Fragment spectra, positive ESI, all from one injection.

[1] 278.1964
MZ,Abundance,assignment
123.119,92,
124.125,39,
133.098,33,
143.094,48,
145.053,57,
157.984,36,
169.122,279,C10H17O2+
186.991,32,
190.980,39,
202.108,124,
215.124,45,
216.130,97,
225.118,35,
232.026,43,
237.226,36,
243.129,37,
243.160,1000,C13H23O4+
250.133,71,
260.113,57,
260.163,255,
261.158,69,
261.180,30,
ID: Ion formula probably C13H28NO5+. It comes off at 14.5 min.

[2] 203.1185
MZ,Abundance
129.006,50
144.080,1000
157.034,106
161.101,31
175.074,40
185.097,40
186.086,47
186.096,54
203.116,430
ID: Ranked ion formulas (unconfirmed): C12H15N2O+, score 0.71. If right, neutral C12H14N2O, [M+H]+. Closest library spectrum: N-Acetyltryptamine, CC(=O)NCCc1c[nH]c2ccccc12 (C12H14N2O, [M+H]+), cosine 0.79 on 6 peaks; too weak to name it. It comes off at 14.4 min.

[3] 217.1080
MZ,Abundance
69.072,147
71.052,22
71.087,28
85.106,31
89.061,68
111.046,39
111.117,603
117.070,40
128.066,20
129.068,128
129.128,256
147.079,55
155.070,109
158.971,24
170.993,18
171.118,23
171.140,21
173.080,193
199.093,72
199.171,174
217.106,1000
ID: Ranked ion formulas (unconfirmed): C10H17O5+, score 0.82. If right, neutral C10H16O5, [M+H]+. If C10H17O5+: fragment formulas: 173.080 C8H13O4+, 155.070 C8H11O3+, 129.128 C8H17O+, 117.070 C9H9+, 111.117 C8H15+, 111.046 C6H7O2+, 89.061 C4H9O2+, 71.087 C5H11+. It comes off at 14.2 min.

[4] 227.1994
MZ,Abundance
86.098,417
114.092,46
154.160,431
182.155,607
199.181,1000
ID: By mass alone: 154.160 C10H20N+. It comes off at 14.3 min.

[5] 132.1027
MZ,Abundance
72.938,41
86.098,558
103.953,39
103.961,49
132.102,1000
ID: Ion formula probably C6H14NO2+. May be an in-source fragment. It comes off at 14.2 min.

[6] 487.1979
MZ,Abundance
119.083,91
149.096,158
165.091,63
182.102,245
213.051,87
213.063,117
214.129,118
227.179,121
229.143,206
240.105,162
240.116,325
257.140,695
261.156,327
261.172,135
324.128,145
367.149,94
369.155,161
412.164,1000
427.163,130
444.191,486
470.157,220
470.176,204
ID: Losses from the precursor: HNCO to 444.191, C2H5NO2 to 412.164. It comes off at 14.4 min.

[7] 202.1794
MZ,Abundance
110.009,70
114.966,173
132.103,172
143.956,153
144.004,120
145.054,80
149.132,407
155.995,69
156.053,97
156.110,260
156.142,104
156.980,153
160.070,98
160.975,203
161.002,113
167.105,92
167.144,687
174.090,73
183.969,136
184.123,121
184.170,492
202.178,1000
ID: Losses from the precursor: H2O to 184.170, H2O + NH3 to 167.144. Ranked ion formulas (unconfirmed): C11H24NO2+, score 0.63. If right, neutral C11H23NO2, [M+H]+. If C11H24NO2+: assigned ions: 184.170 C11H22NO+, 167.144 C11H19O+, 149.132 C11H17+, 132.103 C6H14NO2+. It comes off at 14.5 min.

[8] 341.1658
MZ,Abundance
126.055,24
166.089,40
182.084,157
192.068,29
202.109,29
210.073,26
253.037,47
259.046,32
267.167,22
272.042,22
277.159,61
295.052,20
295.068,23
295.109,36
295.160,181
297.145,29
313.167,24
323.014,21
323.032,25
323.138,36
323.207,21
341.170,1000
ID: Losses from the precursor: CH2O2 to 295.160, C2H2O3 to 267.167. Ranked ion formulas (unconfirmed): C15H25N4O3S+, score 0.11. It comes off at 14.5 min.

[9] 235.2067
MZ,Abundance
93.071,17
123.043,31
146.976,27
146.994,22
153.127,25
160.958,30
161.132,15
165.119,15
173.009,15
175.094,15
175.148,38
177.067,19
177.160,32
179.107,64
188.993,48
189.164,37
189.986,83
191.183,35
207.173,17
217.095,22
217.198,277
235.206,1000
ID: Losses from the precursor: C2H6O to 189.164. By mass alone: 93.071 C7H9+. It comes off at 14.3 min.

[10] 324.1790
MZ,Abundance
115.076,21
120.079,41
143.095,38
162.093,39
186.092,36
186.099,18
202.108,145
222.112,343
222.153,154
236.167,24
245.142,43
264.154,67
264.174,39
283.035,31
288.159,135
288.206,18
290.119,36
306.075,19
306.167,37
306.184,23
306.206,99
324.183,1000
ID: Losses from the precursor: H2O to 306.167, 2 H2O to 288.159. It comes off at 14.4 min.

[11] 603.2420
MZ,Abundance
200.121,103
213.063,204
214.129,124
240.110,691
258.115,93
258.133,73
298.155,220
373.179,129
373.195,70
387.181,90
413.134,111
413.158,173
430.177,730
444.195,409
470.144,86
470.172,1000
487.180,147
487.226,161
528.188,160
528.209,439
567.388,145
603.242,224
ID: Losses from the precursor: C2H5NO2 to 528.209. Ranked ion formulas (unconfirmed): C26H39N2O14+, score 0.11. It comes off at 14.5 min.

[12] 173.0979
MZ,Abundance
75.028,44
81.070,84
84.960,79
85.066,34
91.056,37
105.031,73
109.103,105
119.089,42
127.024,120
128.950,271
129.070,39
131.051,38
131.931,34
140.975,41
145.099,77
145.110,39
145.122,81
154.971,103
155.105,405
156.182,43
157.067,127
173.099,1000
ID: By mass alone: 129.070 C10H9+, 109.103 C8H13+. It comes off at 14.4 min.

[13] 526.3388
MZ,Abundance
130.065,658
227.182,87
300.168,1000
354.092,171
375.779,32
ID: Ranked ion formulas (unconfirmed): C28H48NO8+, score 0.32. It comes off at 14.5 min.

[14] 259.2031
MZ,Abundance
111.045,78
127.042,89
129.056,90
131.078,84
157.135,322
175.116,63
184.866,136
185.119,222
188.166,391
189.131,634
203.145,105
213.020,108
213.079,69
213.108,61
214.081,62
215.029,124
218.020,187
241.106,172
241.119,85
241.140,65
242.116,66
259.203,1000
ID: Composition C13H27N2O3+; not identified further. A better scan would help confirm this. It comes off at 14.2 min.

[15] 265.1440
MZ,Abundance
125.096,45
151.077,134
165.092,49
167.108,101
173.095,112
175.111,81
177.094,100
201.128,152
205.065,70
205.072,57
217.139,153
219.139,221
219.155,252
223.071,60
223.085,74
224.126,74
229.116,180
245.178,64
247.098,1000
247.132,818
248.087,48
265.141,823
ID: Ion C15H21O4+, likely [M+H]+ of C15H20O4; structure open. It comes off at 14.2 min.

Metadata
MS platform: TripleTOF 5600
Study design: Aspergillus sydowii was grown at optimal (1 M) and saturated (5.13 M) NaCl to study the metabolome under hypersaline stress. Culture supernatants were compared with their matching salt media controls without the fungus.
Treatment: 5.13 M NaCl
Method: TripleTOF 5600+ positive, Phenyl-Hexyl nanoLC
Material: culture medium
Run type: medium control
Data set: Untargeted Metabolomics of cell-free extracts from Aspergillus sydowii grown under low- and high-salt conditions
